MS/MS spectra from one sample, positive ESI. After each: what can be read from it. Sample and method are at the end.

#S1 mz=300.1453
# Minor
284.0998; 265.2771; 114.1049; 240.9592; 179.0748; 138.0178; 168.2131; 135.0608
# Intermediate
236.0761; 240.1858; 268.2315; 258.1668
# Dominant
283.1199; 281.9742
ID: Ion formula probably C15H18N5O2+. tR 0.0 min.
Peaks: m/z 283.1199 C15H15N4O2+ loss of NH3

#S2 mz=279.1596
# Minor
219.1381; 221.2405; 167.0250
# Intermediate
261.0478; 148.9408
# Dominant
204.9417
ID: The ion is C16H23O4+. A better scan would help confirm this. Some main peaks are unassigned, so the spectrum may be mixed. tR 0.3 min.

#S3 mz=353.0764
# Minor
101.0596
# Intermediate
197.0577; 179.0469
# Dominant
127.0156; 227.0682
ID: C9H23O10P2+; most likely C9H22O10P2 as [M+H]+. No structure assigned. tR 2.6 min.
Peaks: m/z 127.0156 C2H8O4P+ | m/z 179.0469 C6H12O4P+ | m/z 197.0577 C6H14O5P+ | m/z 227.0682 C7H16O6P+
Chance of each structure for C9H22O10P2 [M+H]+: COP(=O)(OC)OCC(CO)(CO)COP(=O)(OC)OC (in silico) 0.18 | not listed 0.82

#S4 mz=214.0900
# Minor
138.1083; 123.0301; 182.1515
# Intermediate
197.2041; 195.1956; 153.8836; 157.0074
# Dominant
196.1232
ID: Ion formula probably C10H16NO2S+. A better scan would help confirm this. Some main peaks are unassigned, so the spectrum may be mixed. tR 0.2 min.

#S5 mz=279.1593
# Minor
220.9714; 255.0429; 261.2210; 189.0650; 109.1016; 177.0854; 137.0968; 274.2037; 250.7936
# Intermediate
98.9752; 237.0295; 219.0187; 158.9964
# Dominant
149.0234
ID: C16H23O4+; most likely C16H22O4 as [M+H]+. No structure assigned. tR 2.5 min.
Peaks: m/z 149.0234 C8H5O3+
Chance of each structure for C16H22O4 [M+H]+: Dibutyl phthalate, CCCCOC(=O)c1ccccc1C(=O)OCCCC 0.14 | Octyl hydrogen phthalate, CCCCCCCCOC(=O)c1ccccc1C(=O)O 0.04 | Diisobutyl phthalate, CC(C)COC(=O)c1ccccc1C(=O)OCC(C)C 0.04 | not listed 0.78

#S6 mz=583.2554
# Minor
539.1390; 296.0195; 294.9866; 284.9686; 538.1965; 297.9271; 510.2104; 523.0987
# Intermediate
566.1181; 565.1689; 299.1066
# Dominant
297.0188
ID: Ion formula probably C33H35N4O6+. A better scan would help confirm this. tR 2.5 min.
Peaks: m/z 299.1066 C21H15O2+

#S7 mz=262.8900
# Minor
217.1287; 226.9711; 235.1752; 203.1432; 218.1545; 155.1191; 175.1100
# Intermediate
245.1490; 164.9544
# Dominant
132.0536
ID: Reads as inorganic or metal-containing ion. A better scan would help confirm this. tR 1.3 min.

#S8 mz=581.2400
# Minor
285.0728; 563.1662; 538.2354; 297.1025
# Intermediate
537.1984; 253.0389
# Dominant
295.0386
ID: Ion formula probably C33H33N4O6+. Likely class: Tetrapyrroles and derivatives. A better scan would help confirm this. tR 2.4 min.

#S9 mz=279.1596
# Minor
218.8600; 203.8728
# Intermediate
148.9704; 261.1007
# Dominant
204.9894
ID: Ion formula probably C16H23O4+. A better scan would help confirm this. Some main peaks are unassigned, so the spectrum may be mixed. tR 1.4 min.

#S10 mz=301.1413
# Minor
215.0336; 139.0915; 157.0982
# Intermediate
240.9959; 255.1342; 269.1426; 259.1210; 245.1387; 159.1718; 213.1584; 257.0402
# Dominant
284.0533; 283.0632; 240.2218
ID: Ion formula probably C16H22NaO4+. A better scan would help confirm this. Some main peaks are unassigned, so the spectrum may be mixed. tR 2.9 min.

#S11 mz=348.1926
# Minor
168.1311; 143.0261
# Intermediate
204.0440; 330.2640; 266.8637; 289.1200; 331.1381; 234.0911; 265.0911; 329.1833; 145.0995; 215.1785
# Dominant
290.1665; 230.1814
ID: Precursor loses C3H9N to 289.1200. Formula: undetermined. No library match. tR 2.8 min.

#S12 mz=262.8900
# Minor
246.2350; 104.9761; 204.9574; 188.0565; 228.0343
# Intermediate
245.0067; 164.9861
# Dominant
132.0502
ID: Reads as inorganic or metal-containing ion. A better scan would help confirm this. tR 0.4 min.

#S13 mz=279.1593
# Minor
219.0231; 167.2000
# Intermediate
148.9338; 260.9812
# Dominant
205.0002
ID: Ion formula probably C16H23O4+. A better scan would help confirm this. Some main peaks are unassigned, so the spectrum may be mixed. tR 1.8 min.

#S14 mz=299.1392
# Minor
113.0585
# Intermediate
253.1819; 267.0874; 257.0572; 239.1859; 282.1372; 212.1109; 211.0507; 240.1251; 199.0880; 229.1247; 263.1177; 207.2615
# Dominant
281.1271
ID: C17H19N2O3+; most likely C17H18N2O3 as [M+H]+. No structure assigned. tR 3.1 min.

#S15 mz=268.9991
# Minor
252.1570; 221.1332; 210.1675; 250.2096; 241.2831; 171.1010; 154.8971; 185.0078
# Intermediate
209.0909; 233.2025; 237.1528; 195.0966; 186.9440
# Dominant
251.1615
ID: Reads as salt cluster ion (C6H9O6Na4+). A better scan would help confirm this. tR 3.0 min.

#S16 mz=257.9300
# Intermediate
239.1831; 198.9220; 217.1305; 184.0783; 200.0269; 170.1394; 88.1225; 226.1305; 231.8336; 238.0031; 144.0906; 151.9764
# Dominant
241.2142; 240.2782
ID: Formula: undetermined. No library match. tR 1.4 min.

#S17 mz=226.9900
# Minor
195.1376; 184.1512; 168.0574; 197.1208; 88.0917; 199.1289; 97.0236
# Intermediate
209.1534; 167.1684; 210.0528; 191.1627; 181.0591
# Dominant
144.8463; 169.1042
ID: Reads as inorganic or metal-containing ion. A better scan would help confirm this. tR 2.9 min.

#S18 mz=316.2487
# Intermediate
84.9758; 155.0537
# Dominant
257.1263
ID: The ion is C17H34NO4+. A better scan would help confirm this. Some main peaks are unassigned, so the spectrum may be mixed. tR 3.4 min.

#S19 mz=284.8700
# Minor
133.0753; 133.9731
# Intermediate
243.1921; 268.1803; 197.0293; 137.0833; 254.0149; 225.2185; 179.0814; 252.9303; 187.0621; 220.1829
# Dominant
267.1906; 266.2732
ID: Reads as inorganic or metal-containing ion. A better scan would help confirm this. tR 0.6 min.

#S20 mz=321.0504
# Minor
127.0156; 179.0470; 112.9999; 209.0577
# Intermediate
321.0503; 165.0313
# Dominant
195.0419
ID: Tentative formulas, best first: C8H19O9P2+ (100% of fragment height). Top candidate: [M+H]+ of C8H18O9P2. Assuming C8H19O9P2+: fragments: 195.0419 C6H12O5P+, 165.0313 C5H10O4P+, 127.0156 C2H8O4P+. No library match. tR 2.3 min.

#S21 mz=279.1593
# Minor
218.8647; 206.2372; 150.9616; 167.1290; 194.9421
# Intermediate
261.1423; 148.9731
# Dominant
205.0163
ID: The ion is C16H23O4+. A better scan would help confirm this. Some main peaks are unassigned, so the spectrum may be mixed. tR 0.7 min.

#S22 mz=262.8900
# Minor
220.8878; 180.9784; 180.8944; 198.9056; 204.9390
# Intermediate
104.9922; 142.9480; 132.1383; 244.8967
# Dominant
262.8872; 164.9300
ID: Reads as inorganic or metal-containing ion. tR 1.9 min.

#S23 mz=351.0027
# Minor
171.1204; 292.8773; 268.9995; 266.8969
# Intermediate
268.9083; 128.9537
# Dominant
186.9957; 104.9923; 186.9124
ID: Reads as salt cluster ion (C8H12O8Na5+). tR 2.8 min.

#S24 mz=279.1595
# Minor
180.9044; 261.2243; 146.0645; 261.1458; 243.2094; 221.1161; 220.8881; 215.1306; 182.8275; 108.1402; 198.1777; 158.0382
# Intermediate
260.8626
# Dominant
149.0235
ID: C16H23O4+; most likely C16H22O4 as [M+H]+. No structure assigned. A better scan would help confirm this. tR 3.1 min.
Peaks: m/z 149.0235 C8H5O3+
Chance of each structure for C16H22O4 [M+H]+: Dibutyl phthalate, CCCCOC(=O)c1ccccc1C(=O)OCCCC 0.23 | Diisobutyl phthalate, CC(C)COC(=O)c1ccccc1C(=O)OCC(C)C 0.06 | Octyl hydrogen phthalate, CCCCCCCCOC(=O)c1ccccc1C(=O)O 0.06 | not listed 0.65

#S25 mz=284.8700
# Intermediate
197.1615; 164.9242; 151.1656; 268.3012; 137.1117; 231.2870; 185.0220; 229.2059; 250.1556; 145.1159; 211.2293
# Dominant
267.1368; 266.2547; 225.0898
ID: Reads as inorganic or metal-containing ion. A better scan would help confirm this. tR 1.5 min.

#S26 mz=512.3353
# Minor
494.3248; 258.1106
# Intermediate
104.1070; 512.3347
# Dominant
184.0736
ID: Tentatively the lipid LPC 16:0;O (C24H50NO8P, [M+H]+). tR 3.6 min.
Peaks: m/z 104.1070 C5H14NO+ | m/z 184.0736 C5H15NO4P+ | m/z 494.3248 C24H49NO7P+ loss of H2O | m/z 512.3347 precursor

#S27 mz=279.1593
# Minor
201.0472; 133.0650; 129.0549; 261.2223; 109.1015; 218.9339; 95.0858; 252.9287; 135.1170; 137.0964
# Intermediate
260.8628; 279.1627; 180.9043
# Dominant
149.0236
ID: C16H23O4+; most likely C16H22O4 as [M+H]+. No structure assigned. Likely class: Benzene and substituted derivatives. tR 3.5 min.
Peaks: m/z 95.0858 C7H11+ | m/z 109.1015 C8H13+ | m/z 129.0549 C6H9O3+ | m/z 133.0650 C9H9O+ | m/z 149.0236 C8H5O3+
Chance of each structure for C16H22O4 [M+H]+: Dibutyl phthalate, CCCCOC(=O)c1ccccc1C(=O)OCCCC 0.30 | MEHP, CCCCC(CC)COC(=O)c1ccccc1C(=O)O 0.11 | Diisobutyl phthalate, CC(C)COC(=O)c1ccccc1C(=O)OCC(C)C 0.10 | Octyl hydrogen phthalate, CCCCCCCCOC(=O)c1ccccc1C(=O)O 0.06 | not listed 0.43

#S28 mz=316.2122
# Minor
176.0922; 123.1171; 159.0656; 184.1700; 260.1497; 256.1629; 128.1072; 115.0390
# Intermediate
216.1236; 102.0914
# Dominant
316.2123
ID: [M+H]+ of C16H29NO5; best candidate, uncertain: COC(=O)CCC(=O)OCCN1C(C)(C)CC(O)CC1(C)C. tR 3.1 min.
Peaks: m/z 102.0914 C5H12NO+ | m/z 123.1171 C9H15+ | m/z 159.0656 C7H11O4+ | m/z 176.0922 C7H14NO4+ | m/z 184.1700 C11H22NO+ | m/z 216.1236 C10H18NO4+ | m/z 260.1497 C12H22NO5+ loss of C4H8 | m/z 316.2123 precursor
Chance of each structure for C16H29NO5 [M+H]+: COC(=O)CCC(=O)OCCN1C(C)(C)CC(O)CC1(C)C 0.63 | C=C(CC(=O)OC)OOCCN1C(C)(C)CC(O)CC1(C)C 0.06 | COC(=O)CCC(=O)OCCN1C(C)(C)CCC(O)C1(C)C 0.03 | not listed 0.28

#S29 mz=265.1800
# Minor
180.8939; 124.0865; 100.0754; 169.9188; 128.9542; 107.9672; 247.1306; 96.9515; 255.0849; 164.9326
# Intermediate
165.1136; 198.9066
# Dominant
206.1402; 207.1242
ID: Formula: undetermined. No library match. tR 1.5 min.

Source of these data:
Mass spectrometer: LTQ Velos ETD
Run type: pooled QC
Method: LC-MS/MS lipidomics, positive mode
Title: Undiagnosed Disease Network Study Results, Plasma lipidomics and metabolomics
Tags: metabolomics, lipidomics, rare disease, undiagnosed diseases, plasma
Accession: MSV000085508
